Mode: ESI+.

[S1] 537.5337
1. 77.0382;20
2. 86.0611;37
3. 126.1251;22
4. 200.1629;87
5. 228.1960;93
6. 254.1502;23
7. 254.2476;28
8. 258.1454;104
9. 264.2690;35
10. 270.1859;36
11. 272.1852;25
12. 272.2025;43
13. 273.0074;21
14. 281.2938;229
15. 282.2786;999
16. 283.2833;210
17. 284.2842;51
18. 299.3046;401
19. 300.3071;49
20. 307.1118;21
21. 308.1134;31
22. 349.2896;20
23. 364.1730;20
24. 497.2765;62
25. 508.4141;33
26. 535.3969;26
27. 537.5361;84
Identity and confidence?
[M+H]+ of C34H68N2O2; a weak lead is N-[2-(hexadecanoylamino)ethyl]hexadecanamide, CCCCCCCCCCCCCCCC(=O)NCCNC(=O)CCCCCCCCCCCCCCC or something close to it. Likely class: Fatty Acyls. (p = 0.64). It comes off at 652 s.
Structure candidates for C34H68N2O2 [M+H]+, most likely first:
  0.64 N-[2-(hexadecanoylamino)ethyl]hexadecanamide, CCCCCCCCCCCCCCCC(=O)NCCNC(=O)CCCCCCCCCCCCCCC
  0.36 something else
Peak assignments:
  537.5361: C34H69N2O2+ (precursor)
  299.3046: C18H39N2O+
  282.2786: C18H36NO+
  281.2938: C18H37N2+
  228.1960: C13H26NO2+
  200.1629: C11H22NO2+

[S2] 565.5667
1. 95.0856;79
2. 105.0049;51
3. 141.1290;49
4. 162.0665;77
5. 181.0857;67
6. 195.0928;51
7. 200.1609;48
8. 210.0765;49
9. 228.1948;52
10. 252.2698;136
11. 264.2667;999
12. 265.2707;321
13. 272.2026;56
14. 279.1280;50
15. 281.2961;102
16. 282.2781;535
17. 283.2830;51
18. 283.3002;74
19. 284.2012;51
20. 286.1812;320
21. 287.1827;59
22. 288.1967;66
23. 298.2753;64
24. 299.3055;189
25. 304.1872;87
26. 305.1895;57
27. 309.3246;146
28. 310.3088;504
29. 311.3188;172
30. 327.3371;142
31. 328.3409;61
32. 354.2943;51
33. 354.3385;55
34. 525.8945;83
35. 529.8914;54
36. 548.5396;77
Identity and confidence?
Likely N-[2-(hexadecanoylamino)ethyl]octadecanamide, CCCCCCCCCCCCCCCCCC(=O)NCCNC(=O)CCCCCCCCCCCCCCC or a close isomer (C36H72N2O2, [M+H]+). This scan alone may not settle the call. (p = 0.71). It comes off at 656 s.
Structure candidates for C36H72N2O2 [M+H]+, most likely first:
  0.71 N-[2-(hexadecanoylamino)ethyl]octadecanamide, CCCCCCCCCCCCCCCCCC(=O)NCCNC(=O)CCCCCCCCCCCCCCC
  0.29 something else
Peak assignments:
  548.5396: C36H70NO2+ (NH3 lost)
  327.3371: C20H43N2O+
  310.3088: C20H40NO+
  309.3246: C20H41N2+
  299.3055: C18H39N2O+
  283.3002: C19H39O+
  282.2781: C18H36NO+
  264.2667: C18H34N+
  228.1948: C13H26NO2+
  95.0856: C7H11+

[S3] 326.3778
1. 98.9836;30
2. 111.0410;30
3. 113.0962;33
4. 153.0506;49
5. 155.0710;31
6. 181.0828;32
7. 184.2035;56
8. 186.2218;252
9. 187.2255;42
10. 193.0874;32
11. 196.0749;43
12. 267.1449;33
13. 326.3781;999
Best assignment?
[M]+ of C22H48N; a weak lead is Didecyl-dimethylammonium, CCCCCCCCCC[N+](C)(C)CCCCCCCCCC or something close to it. It comes off at 657 s.

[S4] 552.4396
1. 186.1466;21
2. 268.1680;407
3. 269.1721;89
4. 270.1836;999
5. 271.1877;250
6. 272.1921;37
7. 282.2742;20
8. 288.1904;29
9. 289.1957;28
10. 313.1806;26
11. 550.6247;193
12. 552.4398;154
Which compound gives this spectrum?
Ion formula probably C36H58NO3+. (p = 0.65). It comes off at 660 s.
Peak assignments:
  552.4398: C36H58NO3+ (precursor)
  270.1836: C18H24NO+
  268.1680: C18H22NO+

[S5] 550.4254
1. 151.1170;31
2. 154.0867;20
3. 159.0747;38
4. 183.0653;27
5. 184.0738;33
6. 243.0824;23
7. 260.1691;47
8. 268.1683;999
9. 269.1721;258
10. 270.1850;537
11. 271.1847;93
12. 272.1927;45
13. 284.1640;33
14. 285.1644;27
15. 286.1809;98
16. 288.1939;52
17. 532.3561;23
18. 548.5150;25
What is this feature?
Ion formula probably C36H56NO3+. (p = 0.69). It comes off at 662 s.
Peak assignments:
  288.1939: C18H26NO2+
  286.1809: C18H24NO2+
  270.1850: C18H24NO+
  268.1683: C18H22NO+

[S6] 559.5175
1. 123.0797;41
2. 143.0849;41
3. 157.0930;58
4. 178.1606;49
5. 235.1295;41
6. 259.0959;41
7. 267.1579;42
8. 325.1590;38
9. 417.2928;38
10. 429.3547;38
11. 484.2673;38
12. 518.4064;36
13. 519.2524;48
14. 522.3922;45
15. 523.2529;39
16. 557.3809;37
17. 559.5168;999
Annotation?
Composition C34H68N2NaO2+; not identified further. Another ion of the same compound would help confirm this. It comes off at 662 s.

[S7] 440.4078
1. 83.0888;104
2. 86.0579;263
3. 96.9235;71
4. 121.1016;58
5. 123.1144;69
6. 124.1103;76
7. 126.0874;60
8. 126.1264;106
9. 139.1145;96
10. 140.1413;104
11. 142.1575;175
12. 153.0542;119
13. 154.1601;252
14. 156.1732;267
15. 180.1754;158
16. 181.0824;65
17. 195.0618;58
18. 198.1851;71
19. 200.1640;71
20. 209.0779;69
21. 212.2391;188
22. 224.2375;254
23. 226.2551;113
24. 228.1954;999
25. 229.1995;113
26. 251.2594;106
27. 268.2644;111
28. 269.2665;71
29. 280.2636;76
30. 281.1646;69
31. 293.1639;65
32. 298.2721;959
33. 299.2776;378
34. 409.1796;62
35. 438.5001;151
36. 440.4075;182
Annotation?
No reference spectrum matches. Formula: undetermined. Small ions: 156.1732 C10H22N+, 142.1575 C9H20N+, 140.1413 C9H18N+, 126.1264 C8H16N+, 121.1016 C9H13+. It comes off at 667 s.

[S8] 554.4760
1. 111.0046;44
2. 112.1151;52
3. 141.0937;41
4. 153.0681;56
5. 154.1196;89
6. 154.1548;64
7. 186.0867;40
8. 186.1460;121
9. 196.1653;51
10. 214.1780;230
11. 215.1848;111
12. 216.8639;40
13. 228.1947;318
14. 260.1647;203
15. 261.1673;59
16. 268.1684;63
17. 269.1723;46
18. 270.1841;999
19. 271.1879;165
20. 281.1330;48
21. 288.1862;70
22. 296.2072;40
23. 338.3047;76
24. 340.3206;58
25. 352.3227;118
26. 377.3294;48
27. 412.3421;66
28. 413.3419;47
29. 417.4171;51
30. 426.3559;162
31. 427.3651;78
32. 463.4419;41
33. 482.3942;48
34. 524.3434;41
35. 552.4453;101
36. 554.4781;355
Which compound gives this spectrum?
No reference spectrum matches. Formula candidates: C33H64NO5+, score 0.65. If C33H64NO5+: assigned ions: 426.3559 C25H48NO4+, 412.3421 C24H46NO4+, 340.3206 C21H42NO2+, 338.3047 C21H40NO2+, 270.1841 C18H24NO+, 269.1723 C15H25O4+, 260.1647 C16H22NO2+, 228.1947 C13H26NO2+, 214.1780 C12H24NO2+, 153.0681 C12H9+. It comes off at 667 s.

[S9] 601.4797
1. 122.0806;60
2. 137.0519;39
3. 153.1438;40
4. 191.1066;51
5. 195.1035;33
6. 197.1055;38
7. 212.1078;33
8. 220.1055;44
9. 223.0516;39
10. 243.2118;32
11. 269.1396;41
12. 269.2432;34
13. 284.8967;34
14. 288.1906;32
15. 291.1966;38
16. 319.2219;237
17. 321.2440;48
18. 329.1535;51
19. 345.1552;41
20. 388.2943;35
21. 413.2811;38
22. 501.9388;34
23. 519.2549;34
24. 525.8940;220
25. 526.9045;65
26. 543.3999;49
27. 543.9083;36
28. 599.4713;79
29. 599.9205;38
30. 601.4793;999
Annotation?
Ion formula probably C38H65O5+. This scan alone may not settle the call. It comes off at 674 s.

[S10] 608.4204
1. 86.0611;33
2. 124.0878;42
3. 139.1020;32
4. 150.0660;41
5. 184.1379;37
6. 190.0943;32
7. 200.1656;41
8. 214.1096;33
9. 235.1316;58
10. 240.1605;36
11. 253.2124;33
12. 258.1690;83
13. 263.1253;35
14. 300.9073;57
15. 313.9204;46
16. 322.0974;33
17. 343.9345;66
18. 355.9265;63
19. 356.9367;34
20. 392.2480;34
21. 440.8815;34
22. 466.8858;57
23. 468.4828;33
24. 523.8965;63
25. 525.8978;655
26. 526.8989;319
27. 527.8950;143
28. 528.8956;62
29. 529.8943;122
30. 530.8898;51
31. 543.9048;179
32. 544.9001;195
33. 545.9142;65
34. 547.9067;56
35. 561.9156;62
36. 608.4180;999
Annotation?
Ion formula probably C36H60NNaO3P+. Another ion of the same compound would help confirm this. Some main peaks are unassigned, so the spectrum may be mixed. It comes off at 677 s.

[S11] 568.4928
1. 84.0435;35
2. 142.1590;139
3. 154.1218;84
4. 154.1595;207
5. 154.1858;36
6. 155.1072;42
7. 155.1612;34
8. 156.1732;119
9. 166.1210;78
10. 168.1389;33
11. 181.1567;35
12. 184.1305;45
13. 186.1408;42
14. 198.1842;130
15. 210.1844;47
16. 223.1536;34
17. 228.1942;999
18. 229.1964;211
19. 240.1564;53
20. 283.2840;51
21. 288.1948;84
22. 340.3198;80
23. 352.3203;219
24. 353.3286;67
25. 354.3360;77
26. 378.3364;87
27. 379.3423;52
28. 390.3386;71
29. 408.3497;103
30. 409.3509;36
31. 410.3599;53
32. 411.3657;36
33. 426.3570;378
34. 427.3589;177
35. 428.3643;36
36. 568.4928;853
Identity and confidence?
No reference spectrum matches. Formula candidates: C34H66NO5+, score 0.65. If C34H66NO5+: peaks explained: 426.3570 C25H48NO4+, 410.3599 C25H48NO3+, 378.3364 C24H44NO2+, 354.3360 C22H44NO2+, 352.3203 C22H42NO2+, 340.3198 C21H42NO2+, 288.1948 C18H26NO2+, 240.1564 C13H22NO3+, 228.1942 C13H26NO2+, 210.1844 C13H24NO+, 198.1842 C12H24NO+, 166.1210 C10H16NO+, 156.1732 C10H22N+, 154.1595 C10H20N+, 154.1218 C9H16NO+. It comes off at 688 s.

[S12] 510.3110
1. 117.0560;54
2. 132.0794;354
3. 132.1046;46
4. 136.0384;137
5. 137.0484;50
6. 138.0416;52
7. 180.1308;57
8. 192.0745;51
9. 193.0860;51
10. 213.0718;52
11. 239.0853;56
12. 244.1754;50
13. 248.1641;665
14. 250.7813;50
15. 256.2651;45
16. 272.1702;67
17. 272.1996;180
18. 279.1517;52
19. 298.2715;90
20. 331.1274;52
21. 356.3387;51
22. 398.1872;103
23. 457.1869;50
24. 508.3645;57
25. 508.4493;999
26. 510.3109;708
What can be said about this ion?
Ion formula probably C33H40N3O2+. (p = 0.58). It comes off at 689 s.
Structure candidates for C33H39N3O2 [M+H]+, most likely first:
  0.30 Cyasorb, CCCCCCCCOc1ccc(-c2nc(-c3ccc(C)cc3C)nc(-c3ccc(C)cc3C)n2)c(O)c1
  0.70 something else
Peak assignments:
  510.3109: C33H40N3O2+ (precursor)
  398.1872: C25H24N3O2+
  272.1996: C18H26NO+
  248.1641: C15H22NO2+
  239.0853: C19H11+
  192.0745: C9H10N3O2+
  136.0384: C7H6NO2+
  132.0794: C9H10N+

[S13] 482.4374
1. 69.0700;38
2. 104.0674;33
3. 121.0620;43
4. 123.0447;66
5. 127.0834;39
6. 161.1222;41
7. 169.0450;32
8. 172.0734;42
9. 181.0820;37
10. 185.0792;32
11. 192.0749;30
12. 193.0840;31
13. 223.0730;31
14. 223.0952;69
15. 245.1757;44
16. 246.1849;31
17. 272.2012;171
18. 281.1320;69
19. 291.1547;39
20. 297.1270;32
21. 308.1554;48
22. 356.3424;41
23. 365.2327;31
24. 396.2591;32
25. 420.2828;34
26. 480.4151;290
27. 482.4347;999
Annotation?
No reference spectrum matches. Formula candidates: C33H56NO+, score 0.16. Small ions: 69.0700 C5H9+. It comes off at 697 s.

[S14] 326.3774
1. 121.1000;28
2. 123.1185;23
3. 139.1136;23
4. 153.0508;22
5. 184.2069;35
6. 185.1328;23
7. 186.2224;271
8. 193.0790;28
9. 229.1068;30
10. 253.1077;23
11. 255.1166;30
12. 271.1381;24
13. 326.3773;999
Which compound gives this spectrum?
Composition C22H48N+; not identified further. This scan alone may not settle the call. It comes off at 708 s.

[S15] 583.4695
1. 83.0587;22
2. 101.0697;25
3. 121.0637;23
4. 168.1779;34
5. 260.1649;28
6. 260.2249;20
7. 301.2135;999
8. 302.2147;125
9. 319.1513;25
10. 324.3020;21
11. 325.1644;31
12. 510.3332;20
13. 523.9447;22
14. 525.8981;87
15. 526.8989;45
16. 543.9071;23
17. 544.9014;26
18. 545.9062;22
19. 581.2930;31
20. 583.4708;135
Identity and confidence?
Ion formula probably C36H64NaO4+. This scan alone may not settle the call. (p = 0.70). It comes off at 712 s.

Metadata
Sample origin: Pseudomonas aeruginosa
MS platform: impact
Sample metadata: setting: static 24-well plate, 37 C; porcine gastric mucin % w/v: 0.5; strain: PAO1; medium: Soothill artificial sputum medium; time: 72 h
Project: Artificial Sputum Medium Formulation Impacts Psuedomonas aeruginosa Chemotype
